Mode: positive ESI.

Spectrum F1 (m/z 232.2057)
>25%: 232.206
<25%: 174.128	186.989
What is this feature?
Ion C16H26N+, likely [M+H]+ of C16H25N; structure open. A better scan would help confirm this. (p = 0.74). Elutes at 11.9 min.
Peak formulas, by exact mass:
  m/z 232.206 C16H26N+ (precursor)
  m/z 174.128 C12H16N+ loss of C4H10

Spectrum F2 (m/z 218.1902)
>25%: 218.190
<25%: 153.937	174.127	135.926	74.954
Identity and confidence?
Best ion formula, uncertain: C15H24N+. A better scan would help confirm this. Elutes at 11.9 min.

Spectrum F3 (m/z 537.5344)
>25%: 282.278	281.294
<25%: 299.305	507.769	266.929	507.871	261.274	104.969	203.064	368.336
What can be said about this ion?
Tentatively N-[2-(hexadecanoylamino)ethyl]hexadecanamide, CCCCCCCCCCCCCCCC(=O)NCCNC(=O)CCCCCCCCCCCCCCC or a related isomer (C34H68N2O2, [M+H]+). Likely class: Fatty Acyls. (p = 0.50). Elutes at 11.9 min.
Chance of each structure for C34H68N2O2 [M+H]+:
  0.41 N-[2-(hexadecanoylamino)ethyl]hexadecanamide, CCCCCCCCCCCCCCCC(=O)NCCNC(=O)CCCCCCCCCCCCCCC
  0.04 2-hexyl-N-[2-(2-hexyldecanoylamino)ethyl]decanamide, CCCCCCCCC(CCCCCC)C(=O)NCCNC(=O)C(CCCCCC)CCCCCCCC
  0.55 other
Peak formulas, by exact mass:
  m/z 299.305 C18H39N2O+
  m/z 282.278 C18H36NO+
  m/z 281.294 C18H37N2+

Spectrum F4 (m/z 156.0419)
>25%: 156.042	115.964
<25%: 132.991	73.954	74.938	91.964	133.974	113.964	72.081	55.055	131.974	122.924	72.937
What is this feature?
Likely inorganic or metal-containing ion. (p = 0.80). Elutes at 11.9 min.

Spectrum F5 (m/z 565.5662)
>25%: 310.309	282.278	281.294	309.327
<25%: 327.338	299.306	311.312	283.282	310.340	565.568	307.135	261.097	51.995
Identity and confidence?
Tentatively N-[2-(hexadecanoylamino)ethyl]octadecanamide, CCCCCCCCCCCCCCCCCC(=O)NCCNC(=O)CCCCCCCCCCCCCCC or a related isomer (C36H72N2O2, [M+H]+). Likely class: Fatty Acyls. (p = 0.52). Elutes at 11.9 min.
Chance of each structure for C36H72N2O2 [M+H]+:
  0.43 N-[2-(hexadecanoylamino)ethyl]octadecanamide, CCCCCCCCCCCCCCCCCC(=O)NCCNC(=O)CCCCCCCCCCCCCCC
  0.57 other
Peak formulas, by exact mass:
  m/z 565.568 C36H73N2O2+ (precursor)
  m/z 327.338 C20H43N2O+
  m/z 310.309 C20H40NO+
  m/z 309.327 C20H41N2+
  m/z 299.306 C18H39N2O+
  m/z 282.278 C18H36NO+
  m/z 281.294 C18H37N2+

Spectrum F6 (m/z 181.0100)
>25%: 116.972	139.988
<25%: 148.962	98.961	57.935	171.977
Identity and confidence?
Likely inorganic or metal-containing ion. (p = 0.80). Elutes at 12.0 min.

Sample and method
Mass spectrometer: Q Exactive
Study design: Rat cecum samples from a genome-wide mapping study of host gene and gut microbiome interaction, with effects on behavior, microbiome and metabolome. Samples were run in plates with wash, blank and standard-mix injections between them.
Run type: blank
Method: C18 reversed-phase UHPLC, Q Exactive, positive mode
Title: SEED - Rat Cecum
